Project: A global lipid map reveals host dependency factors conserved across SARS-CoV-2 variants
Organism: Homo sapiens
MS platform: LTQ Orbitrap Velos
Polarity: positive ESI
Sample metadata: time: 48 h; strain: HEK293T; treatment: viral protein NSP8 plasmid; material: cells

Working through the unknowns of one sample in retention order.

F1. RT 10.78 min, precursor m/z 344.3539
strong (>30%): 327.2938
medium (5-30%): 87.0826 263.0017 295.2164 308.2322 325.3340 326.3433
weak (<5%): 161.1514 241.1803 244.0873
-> Best ion formula, uncertain: C21H46NO2+. Much of the strong signal is not assigned to this ion.

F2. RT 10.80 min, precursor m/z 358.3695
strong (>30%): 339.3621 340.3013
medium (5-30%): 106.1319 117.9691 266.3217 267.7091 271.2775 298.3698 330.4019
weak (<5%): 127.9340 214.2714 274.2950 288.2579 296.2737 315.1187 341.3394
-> Best ion formula, uncertain: C22H48NO2+.

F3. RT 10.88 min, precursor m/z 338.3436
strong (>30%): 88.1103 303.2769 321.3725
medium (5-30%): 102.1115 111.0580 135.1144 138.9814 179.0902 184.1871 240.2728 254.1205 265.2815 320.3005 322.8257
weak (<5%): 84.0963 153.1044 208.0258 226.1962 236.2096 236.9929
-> Best ion formula, uncertain: C22H44NO+. This scan alone may not settle the call. Much of the strong signal is not assigned to this ion.

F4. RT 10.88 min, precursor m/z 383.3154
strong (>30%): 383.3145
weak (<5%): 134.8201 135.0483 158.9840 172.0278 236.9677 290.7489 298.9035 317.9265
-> Ion formula C21H44NaO4+; adduct and structure open. This ion alone may not settle the call.

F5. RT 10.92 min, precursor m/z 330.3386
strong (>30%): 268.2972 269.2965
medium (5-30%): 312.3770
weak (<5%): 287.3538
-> Ion formula C20H44NO2+; adduct and structure open. This scan alone may not settle the call. Much of the strong signal is not assigned to this ion.

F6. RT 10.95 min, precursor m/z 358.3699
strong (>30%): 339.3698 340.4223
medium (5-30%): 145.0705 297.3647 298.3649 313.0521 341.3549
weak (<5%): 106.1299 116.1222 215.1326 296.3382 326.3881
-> Best ion formula, uncertain: C22H48NO2+.

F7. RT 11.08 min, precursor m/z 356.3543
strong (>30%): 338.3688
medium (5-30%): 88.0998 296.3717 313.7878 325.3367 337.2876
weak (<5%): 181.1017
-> Best ion formula, uncertain: C22H46NO2+. Much of the strong signal is not assigned to this ion.

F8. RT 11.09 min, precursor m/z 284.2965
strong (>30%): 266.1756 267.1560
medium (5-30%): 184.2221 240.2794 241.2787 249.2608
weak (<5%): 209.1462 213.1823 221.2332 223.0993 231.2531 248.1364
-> Best ion formula, uncertain: C18H38NO+. Much of the strong signal is not assigned to this ion.

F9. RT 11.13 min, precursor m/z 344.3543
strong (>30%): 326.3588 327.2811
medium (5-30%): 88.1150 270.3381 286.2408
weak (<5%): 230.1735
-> Best ion formula, uncertain: C21H46NO2+. Much of the strong signal is not assigned to this ion.

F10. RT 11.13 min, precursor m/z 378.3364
strong (>30%): 378.3357 [C22H45NNaO2+ (precursor)]
medium (5-30%): 100.1125 [C6H14N+] 135.0811
-> Best ion formula, uncertain: C22H45NNaO2+. This ion alone may not settle the call.

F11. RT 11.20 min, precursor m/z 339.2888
strong (>30%): 339.2895 [C19H40NaO3+ (precursor)]
weak (<5%): 95.0864 [C7H11+] 95.9077 97.1019 [C7H13+] 102.0923 111.1180 [C8H15+] 123.1185 [C9H15+] 135.1177 [C10H15+] 155.1445 [C10H19O+ (loss of C9H21NaO2)] 171.9227 195.1068 265.2551 [C18H33O+ (loss of CH7NaO2)] 286.2786 323.9807
-> Likely formula C19H40O3 ([M+Na]+, ion C19H40NaO3+). This ion alone may not settle the call.

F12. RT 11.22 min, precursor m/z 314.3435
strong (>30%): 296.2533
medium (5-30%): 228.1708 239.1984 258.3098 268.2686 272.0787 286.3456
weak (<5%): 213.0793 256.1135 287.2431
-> Best ion formula, uncertain: C20H44NO+. This scan alone may not settle the call. Much of the strong signal is not assigned to this ion.

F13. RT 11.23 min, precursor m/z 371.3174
strong (>30%): 247.2438 309.2809 [C20H37O2+ (loss of C2H6O2)]
medium (5-30%): 111.0447 [C6H7O2+] 120.0412 129.0549 [C6H9O3+] 135.1170 [C10H15+] 147.0655 [C6H11O4+] 220.9587 265.2524 304.0188 352.9359 353.3236
-> Best ion formula, uncertain: C22H43O4+.

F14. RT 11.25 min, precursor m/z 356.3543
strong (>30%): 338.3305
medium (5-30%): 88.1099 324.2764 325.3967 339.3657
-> Best ion formula, uncertain: C22H46NO2+. Much of the strong signal is not assigned to this ion.

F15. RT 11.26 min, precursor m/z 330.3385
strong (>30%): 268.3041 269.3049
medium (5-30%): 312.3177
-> Best ion formula, uncertain: C20H44NO2+. This scan alone may not settle the call. Much of the strong signal is not assigned to this ion.

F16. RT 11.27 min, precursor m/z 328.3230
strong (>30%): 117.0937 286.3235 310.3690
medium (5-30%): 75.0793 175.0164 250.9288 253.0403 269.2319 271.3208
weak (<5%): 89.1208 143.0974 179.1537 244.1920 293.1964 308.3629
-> Best ion formula, uncertain: C20H42NO2+. This scan alone may not settle the call. Much of the strong signal is not assigned to this ion.

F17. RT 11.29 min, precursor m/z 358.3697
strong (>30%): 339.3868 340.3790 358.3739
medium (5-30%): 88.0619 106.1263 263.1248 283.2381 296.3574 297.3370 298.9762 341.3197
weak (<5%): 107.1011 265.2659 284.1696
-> Best ion formula, uncertain: C22H48NO2+.

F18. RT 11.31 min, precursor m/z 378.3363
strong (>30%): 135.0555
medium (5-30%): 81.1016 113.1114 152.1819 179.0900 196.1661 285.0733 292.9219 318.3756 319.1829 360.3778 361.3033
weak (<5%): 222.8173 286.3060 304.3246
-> Ion formula C22H45NNaO2+; adduct and structure open. This ion alone may not settle the call. Much of the strong signal is not assigned to this ion.

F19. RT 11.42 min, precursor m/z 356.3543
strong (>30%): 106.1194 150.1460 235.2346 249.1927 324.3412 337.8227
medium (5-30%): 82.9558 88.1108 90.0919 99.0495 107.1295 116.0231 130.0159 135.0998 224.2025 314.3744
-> Best ion formula, uncertain: C22H46NO2+.
